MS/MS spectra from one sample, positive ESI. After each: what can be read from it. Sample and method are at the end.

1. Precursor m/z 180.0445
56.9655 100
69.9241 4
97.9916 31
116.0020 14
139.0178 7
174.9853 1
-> Likely calcium adduct ion: CaC6H10N3O+. Estimated probability 0.90. Eluted at 6.8 min.

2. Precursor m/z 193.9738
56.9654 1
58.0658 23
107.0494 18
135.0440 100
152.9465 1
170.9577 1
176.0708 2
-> Formula: undetermined. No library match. Eluted at 6.9 min.

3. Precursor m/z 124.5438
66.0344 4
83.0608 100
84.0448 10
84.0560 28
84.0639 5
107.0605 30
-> Formula: undetermined. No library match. Eluted at 6.9 min.

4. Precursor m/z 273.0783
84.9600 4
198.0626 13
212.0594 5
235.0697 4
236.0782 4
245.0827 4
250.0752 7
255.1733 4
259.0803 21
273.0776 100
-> Precursor loses CO to 245.0827. Formula: undetermined. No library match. Eluted at 6.9 min.

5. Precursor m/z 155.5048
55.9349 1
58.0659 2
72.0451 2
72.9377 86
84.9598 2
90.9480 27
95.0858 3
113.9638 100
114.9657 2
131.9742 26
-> Reads as inorganic or metal-containing ion. Estimated probability 0.80. Eluted at 6.9 min.

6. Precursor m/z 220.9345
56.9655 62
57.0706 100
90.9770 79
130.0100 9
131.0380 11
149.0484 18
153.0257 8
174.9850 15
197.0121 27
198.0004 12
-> Reads as inorganic or metal-containing ion. A better scan would help confirm this. Estimated probability 0.78. Eluted at 6.9 min.

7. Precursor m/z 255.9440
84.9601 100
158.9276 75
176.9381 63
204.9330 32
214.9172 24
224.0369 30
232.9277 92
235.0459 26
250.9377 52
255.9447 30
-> Reads as inorganic or metal-containing ion. Estimated probability 0.80. Eluted at 6.9 min.

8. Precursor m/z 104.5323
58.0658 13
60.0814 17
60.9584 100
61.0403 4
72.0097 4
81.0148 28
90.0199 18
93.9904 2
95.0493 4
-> Formula: undetermined. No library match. Eluted at 6.9 min.

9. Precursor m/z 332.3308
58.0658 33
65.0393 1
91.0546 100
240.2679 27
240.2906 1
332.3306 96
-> Likely Benzyl-dimethyl-tetradecylammonium, CCCCCCCCCCCCCC[N+](C)(C)Cc1ccccc1 or a close isomer (C23H42N, [M]+). Likely class: Benzene and substituted derivatives. Estimated probability 0.80. Eluted at 7.0 min.
Structure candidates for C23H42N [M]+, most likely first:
  Benzyl-dimethyl-tetradecylammonium, CCCCCCCCCCCCCC[N+](C)(C)Cc1ccccc1 0.80
  other 0.20
Assigned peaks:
  332.3306: precursor
  240.2679: C16H34N+ loss of C7H8
  91.0546: C7H7+
  58.0658: C3H8N+

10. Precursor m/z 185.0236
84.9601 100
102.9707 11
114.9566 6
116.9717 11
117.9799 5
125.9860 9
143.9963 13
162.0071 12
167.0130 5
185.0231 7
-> Likely calcium adduct ion: CaC5H9N2O3+. Estimated probability 0.93. Eluted at 7.0 min.

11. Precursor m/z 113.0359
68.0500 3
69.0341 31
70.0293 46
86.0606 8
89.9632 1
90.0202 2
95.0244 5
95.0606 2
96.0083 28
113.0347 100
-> Tentatively Uracil, O=c1cc[nH]c(=O)[nH]1 (C4H4N2O2, [M+H]+). Estimated probability 0.52. Eluted at 7.0 min.
Structure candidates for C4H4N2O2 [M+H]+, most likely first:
  Uracil, O=c1cc[nH]c(=O)[nH]1 0.52
  other 0.48
Assigned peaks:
  113.0347: precursor
  96.0083: C4H2NO2+ loss of NH3
  95.0244: C4H3N2O+ loss of H2O
  70.0293: C3H4NO+ loss of HNCO

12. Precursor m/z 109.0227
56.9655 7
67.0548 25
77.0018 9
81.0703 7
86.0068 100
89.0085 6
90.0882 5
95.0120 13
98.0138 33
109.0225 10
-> Formula: undetermined. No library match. Eluted at 7.0 min.

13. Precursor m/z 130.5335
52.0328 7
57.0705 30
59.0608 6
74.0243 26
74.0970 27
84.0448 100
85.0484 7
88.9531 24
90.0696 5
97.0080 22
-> Formula: undetermined. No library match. Eluted at 7.1 min.

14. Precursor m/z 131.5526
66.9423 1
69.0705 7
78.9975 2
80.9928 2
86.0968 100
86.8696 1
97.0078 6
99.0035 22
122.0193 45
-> Formula: undetermined. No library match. Eluted at 7.1 min.

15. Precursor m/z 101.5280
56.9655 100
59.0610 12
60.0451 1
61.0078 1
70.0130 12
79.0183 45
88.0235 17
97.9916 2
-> Formula: undetermined. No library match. Eluted at 7.1 min.

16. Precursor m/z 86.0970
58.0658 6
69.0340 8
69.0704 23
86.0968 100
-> Ion C5H12N+, likely [M+H]+ of C5H11N; structure open. Estimated probability 0.90. Eluted at 7.1 min.
Structure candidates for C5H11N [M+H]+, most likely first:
  Piperidine, C1CCNCC1 0.41
  3-methylbutan-1-imine, CC(C)CC=N 0.10
  2-methylbutan-1-imine, CCC(C)C=N 0.04
  other 0.45
Assigned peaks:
  86.0968: precursor
  69.0704: C5H9+ loss of NH3
  58.0658: C3H8N+ loss of C2H4

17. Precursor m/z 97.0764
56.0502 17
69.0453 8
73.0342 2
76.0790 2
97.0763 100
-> Tentative composition C5H9N2+. Estimated probability 0.68. Eluted at 7.1 min.
Assigned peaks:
  97.0763: precursor
  69.0453: C3H5N2+ loss of C2H4
  56.0502: C3H6N+ loss of C2H3N

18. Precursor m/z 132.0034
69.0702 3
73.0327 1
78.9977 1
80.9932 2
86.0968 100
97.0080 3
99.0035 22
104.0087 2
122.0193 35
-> Likely magnesium adduct ion: MgC4H5O2Na+. Estimated probability 0.94. Eluted at 7.2 min.

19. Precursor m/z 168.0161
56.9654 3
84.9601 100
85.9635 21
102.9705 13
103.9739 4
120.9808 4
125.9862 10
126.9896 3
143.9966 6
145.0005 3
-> Reads as inorganic or metal-containing ion. Estimated probability 0.80. Eluted at 7.2 min.

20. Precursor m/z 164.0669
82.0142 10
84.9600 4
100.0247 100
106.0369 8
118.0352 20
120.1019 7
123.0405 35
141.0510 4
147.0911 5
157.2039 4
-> Likely magnesium adduct ion: MgC6H10N3O+. Estimated probability 0.56. Eluted at 7.2 min.

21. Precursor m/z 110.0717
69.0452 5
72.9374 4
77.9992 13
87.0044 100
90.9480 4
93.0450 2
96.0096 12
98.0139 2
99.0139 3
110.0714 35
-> Ion C5H8N3+, likely [M+H]+ of C5H7N3; structure open. Some main peaks are unassigned, so the spectrum may be mixed. Eluted at 7.2 min.

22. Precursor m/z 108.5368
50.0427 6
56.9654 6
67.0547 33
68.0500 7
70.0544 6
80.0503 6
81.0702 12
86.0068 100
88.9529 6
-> Formula: undetermined. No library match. Eluted at 7.2 min.

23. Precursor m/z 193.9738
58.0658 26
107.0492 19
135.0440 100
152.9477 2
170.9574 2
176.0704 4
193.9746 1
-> Formula: undetermined. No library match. Eluted at 7.2 min.

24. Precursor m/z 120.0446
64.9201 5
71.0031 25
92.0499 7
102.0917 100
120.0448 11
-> Tentative composition C7H6NO+. May be an in-source fragment. Eluted at 7.3 min.

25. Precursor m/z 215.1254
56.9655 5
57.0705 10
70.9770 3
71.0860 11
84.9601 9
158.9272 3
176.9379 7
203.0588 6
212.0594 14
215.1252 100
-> Reads as inorganic or metal-containing ion. A better scan would help confirm this. Estimated probability 0.78. Eluted at 7.3 min.

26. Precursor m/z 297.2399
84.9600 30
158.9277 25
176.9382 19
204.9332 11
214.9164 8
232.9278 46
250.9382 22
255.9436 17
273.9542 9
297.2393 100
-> Reads as inorganic or metal-containing ion. Estimated probability 0.80. Eluted at 7.3 min.

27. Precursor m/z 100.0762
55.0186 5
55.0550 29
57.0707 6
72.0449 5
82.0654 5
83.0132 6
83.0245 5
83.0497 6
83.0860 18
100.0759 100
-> Ion C5H10NO+, likely [M+H]+ of C5H9NO; structure open. Estimated probability 0.72. Eluted at 7.3 min.
Assigned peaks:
  100.0759: precursor
  83.0497: C5H7O+ loss of NH3
  82.0654: C5H8N+ loss of H2O
  72.0449: C3H6NO+ loss of C2H4
  57.0707: C4H9+ loss of HNCO
  55.0550: C4H7+ loss of CH3NO
  55.0186: C3H3O+ loss of C2H7N

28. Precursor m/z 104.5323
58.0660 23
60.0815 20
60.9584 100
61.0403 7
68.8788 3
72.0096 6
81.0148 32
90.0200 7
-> Formula: undetermined. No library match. Eluted at 7.4 min.

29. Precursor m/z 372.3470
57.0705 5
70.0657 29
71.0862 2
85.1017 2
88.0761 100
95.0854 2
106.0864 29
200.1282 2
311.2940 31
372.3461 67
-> Ion C22H46NO3+, likely [M+H]+ of C22H45NO3; structure open. Likely class: Fatty Acyls. Estimated probability 0.90. Eluted at 7.4 min.
Structure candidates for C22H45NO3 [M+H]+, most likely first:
  N,N-bis(2-hydroxyethyl)octadecanamide, CCCCCCCCCCCCCCCCCC(=O)N(CCO)CCO 0.30
  2-(2-hydroxyethylamino)ethyl octadecanoate, CCCCCCCCCCCCCCCCCC(=O)OCCNCCO 0.07
  other 0.63
Assigned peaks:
  372.3461: precursor
  311.2940: C20H39O2+ loss of C2H7NO
  106.0864: C4H12NO2+
  88.0761: C4H10NO+
  70.0657: C4H8N+
  57.0705: C4H9+

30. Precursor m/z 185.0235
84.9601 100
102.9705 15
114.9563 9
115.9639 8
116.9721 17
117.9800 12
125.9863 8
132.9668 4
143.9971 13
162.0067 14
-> Reads as inorganic or metal-containing ion. Estimated probability 0.80. Eluted at 7.4 min.

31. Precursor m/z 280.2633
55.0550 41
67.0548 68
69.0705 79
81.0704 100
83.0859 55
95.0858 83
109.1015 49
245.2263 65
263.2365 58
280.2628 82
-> Tentatively the lipid FA 18:2 amide (C18H33NO, [M+H]+). Estimated probability 0.66. Eluted at 7.4 min.
Assigned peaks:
  280.2628: precursor
  263.2365: C18H31O+ loss of NH3
  245.2263: C18H29+ loss of H2O + NH3
  109.1015: C8H13+ loss of C10H21NO
  95.0858: C7H11+ loss of C11H23NO
  83.0859: C6H11+ loss of C12H23NO
  81.0704: C6H9+ loss of C12H25NO
  69.0705: C5H9+
  67.0548: C5H7+
  55.0550: C4H7+

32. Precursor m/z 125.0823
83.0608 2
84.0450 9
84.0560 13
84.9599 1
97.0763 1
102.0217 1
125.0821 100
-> By mass alone: 97.0763 C5H9N2+, 84.0450 C4H6NO+, 83.0608 C4H7N2+. Often a marker: 84.0450 (glutamate or glutamine fragment); isomers are possible. Formula: undetermined. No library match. Eluted at 7.4 min.

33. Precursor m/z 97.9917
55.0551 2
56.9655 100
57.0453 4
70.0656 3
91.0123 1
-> Reads as inorganic or metal-containing ion. A better scan would help confirm this. Estimated probability 0.78. Eluted at 7.4 min.

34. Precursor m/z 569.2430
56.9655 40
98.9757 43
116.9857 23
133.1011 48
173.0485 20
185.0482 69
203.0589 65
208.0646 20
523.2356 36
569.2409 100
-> By mass alone: 133.1011 C10H13+. Formula: undetermined. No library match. Eluted at 7.5 min.

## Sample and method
Mass spectrometer: Q Exactive Plus
Setting: city: Oak Ridge
Method: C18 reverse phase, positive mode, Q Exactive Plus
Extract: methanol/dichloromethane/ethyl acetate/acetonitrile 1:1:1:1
Material: backyard soil
State: TN
Data set: Universtiy of Oklahoma USA soils 2019
